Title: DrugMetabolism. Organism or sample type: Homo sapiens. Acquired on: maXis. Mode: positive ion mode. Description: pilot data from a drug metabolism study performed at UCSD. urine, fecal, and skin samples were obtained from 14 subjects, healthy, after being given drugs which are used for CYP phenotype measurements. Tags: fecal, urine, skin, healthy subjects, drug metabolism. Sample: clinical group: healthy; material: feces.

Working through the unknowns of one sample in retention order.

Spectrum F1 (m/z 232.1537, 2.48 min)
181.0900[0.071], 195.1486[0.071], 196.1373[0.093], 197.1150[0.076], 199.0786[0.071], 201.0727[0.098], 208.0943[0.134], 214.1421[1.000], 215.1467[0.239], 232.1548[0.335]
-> Tentative composition C11H22NO4+. Estimated probability 0.80.
Peak assignments: 197.1150: C11H17O3+ loss of H2O + NH3 | 214.1421: C11H20NO3+ loss of H2O | 232.1548: precursor

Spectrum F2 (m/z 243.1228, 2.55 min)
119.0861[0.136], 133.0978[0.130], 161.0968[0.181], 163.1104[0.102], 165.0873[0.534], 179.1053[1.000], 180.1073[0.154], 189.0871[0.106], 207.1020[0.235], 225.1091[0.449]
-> Tentative composition C12H19O5+. This ion alone may not settle the call.

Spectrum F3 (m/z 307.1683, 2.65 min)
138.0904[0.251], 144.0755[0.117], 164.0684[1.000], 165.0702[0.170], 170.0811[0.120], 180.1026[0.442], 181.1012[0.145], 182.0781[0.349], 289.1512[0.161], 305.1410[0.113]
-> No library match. No confident formula.

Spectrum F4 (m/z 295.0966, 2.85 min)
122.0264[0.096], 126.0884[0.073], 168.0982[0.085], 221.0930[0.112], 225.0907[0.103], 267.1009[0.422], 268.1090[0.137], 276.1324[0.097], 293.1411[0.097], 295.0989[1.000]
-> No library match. No confident formula. Mass differences fit CO to 267.1009.

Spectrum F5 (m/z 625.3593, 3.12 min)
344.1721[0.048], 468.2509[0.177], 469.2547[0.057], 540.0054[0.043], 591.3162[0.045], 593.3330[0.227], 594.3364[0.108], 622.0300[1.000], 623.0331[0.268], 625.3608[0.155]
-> Composition C34H49N4O7+; not identified further. A better scan would help confirm this. Much of the strong signal is not assigned to this ion.

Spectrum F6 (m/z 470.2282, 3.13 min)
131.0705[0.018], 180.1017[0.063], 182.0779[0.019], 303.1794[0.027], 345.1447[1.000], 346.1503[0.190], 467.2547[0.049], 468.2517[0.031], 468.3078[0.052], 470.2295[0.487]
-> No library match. Tentative formulas, best first: C25H32N3O6+ (score 0.36, explains 73%).

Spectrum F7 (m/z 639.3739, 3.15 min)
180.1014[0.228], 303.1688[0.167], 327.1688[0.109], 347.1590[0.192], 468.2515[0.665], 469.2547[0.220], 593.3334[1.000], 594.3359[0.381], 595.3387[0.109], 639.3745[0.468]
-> C35H51N4O7+; most likely C35H50N4O7 as [M+H]+. No structure assigned. Estimated probability 0.87.
Peak assignments: 180.1014: C10H14NO2+ | 303.1688: C17H23N2O3+ | 327.1688: C19H23N2O3+ | 347.1590: C18H23N2O5+ | 468.2515: C28H36O6+• | 593.3334: C33H45N4O6+ loss of C2H6O | 639.3745: precursor

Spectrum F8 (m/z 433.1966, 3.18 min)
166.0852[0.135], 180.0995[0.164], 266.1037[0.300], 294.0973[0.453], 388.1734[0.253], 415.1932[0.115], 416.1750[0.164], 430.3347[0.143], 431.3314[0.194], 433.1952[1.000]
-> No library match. No confident formula. Mass differences fit CH3NO to 388.1734.
